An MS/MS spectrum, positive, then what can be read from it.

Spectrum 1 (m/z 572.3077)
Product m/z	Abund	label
86.1005	12
129.1032	9
169.0994	11
197.0905	64
198.0969	13	C6H16NO6+
217.0875	9
217.1334	48	C13H17N2O+
229.1547	100	C11H21N2O3+
230.1584	26
316.1709	11	C22H22NO+
-> Tentative composition C29H42N5O7+. Retention time: 202 s.

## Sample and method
Sample origin: Bifidobacterium breve
Instrument: maXis
Material: bacterial culture
Method: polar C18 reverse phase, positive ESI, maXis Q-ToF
Extract: methanol
Time: 72 h anaerobic incubation
Strain: Bifidobacterium breve JCP7499
Medium: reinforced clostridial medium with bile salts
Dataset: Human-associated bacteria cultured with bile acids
